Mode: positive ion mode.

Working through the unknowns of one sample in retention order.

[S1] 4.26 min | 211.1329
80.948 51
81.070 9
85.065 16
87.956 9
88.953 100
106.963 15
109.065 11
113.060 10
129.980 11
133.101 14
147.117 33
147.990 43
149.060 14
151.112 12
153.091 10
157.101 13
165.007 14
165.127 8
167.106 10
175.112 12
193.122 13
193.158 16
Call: Ion C12H19O3+, likely [M+H]+ of C12H18O3; structure open. Some main peaks are unassigned, so the spectrum may be mixed.

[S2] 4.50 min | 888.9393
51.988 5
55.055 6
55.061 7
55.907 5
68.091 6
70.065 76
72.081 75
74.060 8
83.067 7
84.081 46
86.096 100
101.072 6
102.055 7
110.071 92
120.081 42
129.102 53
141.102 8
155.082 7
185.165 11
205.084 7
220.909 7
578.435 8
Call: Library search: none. Formula: undetermined. Fragments with one fitting formula: 155.082 C7H11N2O2+, 141.102 C7H13N2O+, 120.081 C8H10N+, 110.071 C5H8N3+, 102.055 C4H8NO2+, 86.096 C5H12N+, 84.081 C5H10N+, 74.060 C3H8NO+, 72.081 C4H10N+, 70.065 C4H8N+, 55.055 C4H7+. Commonly read as 120.081 (phenylalanine immonium), 110.071 (histidine immonium), 86.096 (leucine or isoleucine immonium), though other structures fit.

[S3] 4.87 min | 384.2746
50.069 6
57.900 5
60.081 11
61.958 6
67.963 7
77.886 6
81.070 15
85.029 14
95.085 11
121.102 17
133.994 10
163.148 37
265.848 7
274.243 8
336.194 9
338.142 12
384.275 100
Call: Tentative composition C21H38NO5+. (p = 0.85).
Peak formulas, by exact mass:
m/z 60.081 C3H10N+
m/z 81.070 C6H9+
m/z 85.029 C4H5O2+
m/z 95.085 C7H11+
m/z 121.102 C9H13+
m/z 163.148 C12H19+
m/z 384.275 precursor

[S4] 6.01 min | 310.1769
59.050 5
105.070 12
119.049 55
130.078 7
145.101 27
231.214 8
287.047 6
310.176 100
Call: Tentative composition C18H25NNaO2+. This scan alone may not settle the call. (p = 0.69).
Possible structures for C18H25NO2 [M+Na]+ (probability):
Moxazocine, COC1C2Cc3ccc(O)cc3C1(C)CCN2CC1CC1 0.20
not listed 0.80
Peak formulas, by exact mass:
m/z 59.050 C3H7O+
m/z 105.070 C8H9+
m/z 119.049 C8H7O+ loss of C10H18NNaO
m/z 130.078 C10H10+•
m/z 145.101 C11H13+ loss of C7H12NNaO2
m/z 310.176 precursor

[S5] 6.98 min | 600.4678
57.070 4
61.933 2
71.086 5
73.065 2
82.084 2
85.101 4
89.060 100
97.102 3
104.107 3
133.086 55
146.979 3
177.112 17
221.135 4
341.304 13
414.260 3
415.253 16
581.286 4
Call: [M+NH4]+ of C30H62O10; probably Polidocanol, CCCCCCCCCCCCOCCOCCOCCOCCOCCOCCOCCOCCOCCO or a near isomer. (p = 0.85).
Possible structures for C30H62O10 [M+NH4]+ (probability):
Polidocanol, CCCCCCCCCCCCOCCOCCOCCOCCOCCOCCOCCOCCOCCO 0.85
not listed 0.15
Peak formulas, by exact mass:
m/z 57.070 C4H9+
m/z 71.086 C5H11+
m/z 85.101 C6H13+
m/z 89.060 C4H9O2+
m/z 133.086 C6H13O3+
m/z 177.112 C8H17O4+
m/z 415.253 C18H39O10+ loss of C12H27N

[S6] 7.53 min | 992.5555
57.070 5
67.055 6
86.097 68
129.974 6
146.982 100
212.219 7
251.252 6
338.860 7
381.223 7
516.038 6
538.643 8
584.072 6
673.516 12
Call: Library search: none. Formula: undetermined. Fragments with one fitting formula: 86.097 C5H12N+, 67.055 C5H7+, 57.070 C4H9+. Commonly read as 86.097 (leucine or isoleucine immonium), though other structures fit.

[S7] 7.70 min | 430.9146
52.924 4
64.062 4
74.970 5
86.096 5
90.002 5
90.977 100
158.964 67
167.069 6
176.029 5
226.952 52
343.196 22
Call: Likely salt cluster ion: C6H6O12Na7+. (p = 0.84)

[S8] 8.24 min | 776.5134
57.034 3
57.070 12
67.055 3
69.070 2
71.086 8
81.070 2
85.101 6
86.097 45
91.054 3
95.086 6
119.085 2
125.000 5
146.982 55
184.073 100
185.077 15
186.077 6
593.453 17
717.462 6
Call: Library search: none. Formula: undetermined. Fragments with one fitting formula: 95.086 C7H11+, 86.097 C5H12N+, 85.101 C6H13+, 71.086 C5H11+, 57.070 C4H9+.
